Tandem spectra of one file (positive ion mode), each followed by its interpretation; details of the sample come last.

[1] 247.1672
107.0605:10[C6H7N2+] 124.0873:100[C6H10N3+] 125.0893:7 148.0865:34[C8H10N3+ (C4H9N3 lost)] 149.0899:2 165.1137:11[C8H13N4+ (C4H6N2 lost)] 166.1163:3 189.1131:4
Call: Tentative composition C12H19N6+. Retention time: 855 s.

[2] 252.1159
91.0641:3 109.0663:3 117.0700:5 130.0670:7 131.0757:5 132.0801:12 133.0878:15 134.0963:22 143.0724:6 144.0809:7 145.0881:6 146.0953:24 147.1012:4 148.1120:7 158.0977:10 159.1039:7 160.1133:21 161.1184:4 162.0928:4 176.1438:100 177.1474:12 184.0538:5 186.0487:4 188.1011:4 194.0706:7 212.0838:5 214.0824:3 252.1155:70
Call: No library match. Formula candidates: C12H18N3OS+ (91% of fragment height). Retention time: 853 s.

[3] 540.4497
113.1307:6[C8H17+] 117.0907:6[C6H13O2+] 131.0723:5 133.0856:100 134.0900:14 135.0961:5 141.1633:5[C10H21+] 151.0959:4[C6H15O4+] 155.1804:4 177.1128:59 178.1120:8 195.1248:4 197.2259:19[C14H29+] 221.1358:14 239.1495:12[C10H23O6+] 241.2566:7 283.1739:13[C12H27O7+] 283.2627:4[C18H35O2+] 285.2779:11[C18H37O2+] 327.2036:33[C14H31O8+] 328.2013:5 329.3027:10 330.3088:4 523.4200:34[C28H59O8+ (NH3 lost)] 524.4235:8 540.4508:5[C28H62NO8+ (precursor)]
Call: C28H62NO8+; most likely C28H58O8 as [M+NH4]+. No structure assigned. This scan alone may not settle the call. Retention time: 580 s.
Ranked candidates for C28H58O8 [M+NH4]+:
CCCCCCCCCCCCCCOCCOCCOCCOCCOCCOCCOCCO: 0.36
not listed: 0.64

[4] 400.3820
311.2967:100[C20H39O2+ (C4H11NO lost)] 312.2990:20 313.3008:2 341.3066:7[C21H41O3+ (C3H9N lost)] 342.3087:2 400.3809:26[C24H50NO3+ (precursor)]
Call: Tentatively 2-hydroxyethyl-dimethyl-(2-octadecanoyloxyethyl)azanium, CCCCCCCCCCCCCCCCCC(=O)OCC[N+](C)(C)CCO or a related isomer (C24H50NO3, [M]+). Retention time: 547 s.
Ranked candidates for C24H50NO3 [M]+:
2-hydroxyethyl-dimethyl-(2-octadecanoyloxyethyl)azanium, CCCCCCCCCCCCCCCCCC(=O)OCC[N+](C)(C)CCO: 0.59
not listed: 0.41

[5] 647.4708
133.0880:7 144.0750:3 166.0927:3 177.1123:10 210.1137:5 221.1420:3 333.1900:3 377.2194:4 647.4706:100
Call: Tentative composition C33H68NaO10+. This scan alone may not settle the call. Retention time: 598 s.

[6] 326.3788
184.2090:6 186.2208:23[C12H28N+] 326.3782:100[C22H48N+ (precursor)]
Call: Tentatively Didecyl-dimethylammonium, CCCCCCCCCC[N+](C)(C)CCCCCCCCCC or a related isomer (C22H48N, [M]+). This scan alone may not settle the call. Retention time: 530 s.
Ranked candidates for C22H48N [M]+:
Didecyl-dimethylammonium, CCCCCCCCCC[N+](C)(C)CCCCCCCCCC: 0.59
decyl-dimethyl-(8-methylnonyl)azanium, CCCCCCCCCC[N+](C)(C)CCCCCCCC(C)C: 0.04
not listed: 0.37

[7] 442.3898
309.2790:100[C20H37O2+] 310.2845:24 311.3143:6 385.1769:9 442.3877:13[C26H52NO4+ (precursor)]
Call: Tentative composition C26H52NO4+. Retention time: 530 s.

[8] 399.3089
311.2941:21[C20H39O2+ (CH5NaO3 lost)] 312.2960:5 341.3003:2 342.3127:1 399.3087:100[C21H44NaO5+ (precursor)]
Call: Tentatively 2-[2-[2-(2-tridecan-7-yloxyethoxy)ethoxy]ethoxy]ethanol, CCCCCCC(CCCCCC)OCCOCCOCCOCCO or a related isomer (C21H44O5, [M+Na]+). Class: Organooxygen compounds. Another ion of the same compound would help confirm this. Retention time: 556 s.

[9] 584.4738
127.1466:6[C9H19+] 133.0862:100[C6H13O3+] 134.0896:14 135.0949:7 141.1614:9 155.1776:6[C11H23+] 177.1128:68[C8H17O4+] 178.1160:8 197.2280:17[C14H29+] 198.2272:8 221.1383:14[C10H21O5+] 222.1425:6 241.2525:10[C16H33O+] 265.1607:7 283.1765:6[C12H27O7+] 285.2783:22[C18H37O2+] 329.3075:11 353.2196:6 371.2292:27[C16H35O9+] 372.2327:5 567.4463:30[C30H63O9+ (NH3 lost)] 568.4545:15 584.4725:12[C30H66NO9+ (precursor)]
Call: Tentatively CCCCCCCCCCCCCCOCCOCCOCCOCCOCCOCCOCCOCCO or a related isomer (C30H62O9, [M+NH4]+). Retention time: 576 s.
Ranked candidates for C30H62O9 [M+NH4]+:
CCCCCCCCCCCCCCOCCOCCOCCOCCOCCOCCOCCOCCO: 0.51
not listed: 0.49

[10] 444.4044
123.1150:3 311.2941:100[C20H39O2+] 312.2980:26 313.3027:4 325.3039:3 444.4025:11[C26H54NO4+ (precursor)]
Call: Tentative composition C26H54NO4+. Retention time: 567 s.
Ranked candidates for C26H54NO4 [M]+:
CCCCCCCCCCCCCCCCCC(=O)OCC[N+](C)(C)CCOCCO (in silico): 0.11
not listed: 0.89

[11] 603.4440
133.0866:3 155.1029:1[C7H16NaO2+] 177.1126:2 375.1973:2[C16H32NaO8+] 377.2141:3[C16H34NaO8+] 603.4444:100[C31H64NaO9+ (precursor)]
Call: Tentative composition C31H64NaO9+. This scan alone may not settle the call. Retention time: 603 s.
Ranked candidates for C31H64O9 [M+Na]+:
CCCCCCCCCCCCCCCOCCOCCOCCOCCOCCOCCOCCOCCO: 0.23
CCCCCCCCCCCCCOCCOCCOCCOCCOCCOCCOCCOCCOCC: 0.11
CCCCCCCCCCCCOCC(C)OCC(C)OCC(C)OCCOCCOCCOCCOCCO: 0.04
CCCCCCCCCCCCCOCC(C)OCC(C)OCCOCCOCCOCCOCCOCCO: 0.04
not listed: 0.58

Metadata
Species named by the depositors: Homo sapiens
MS platform: maXis
Material: child mattress dust
Health: no asthma
Title: Mattress Dust
Tags: asthma
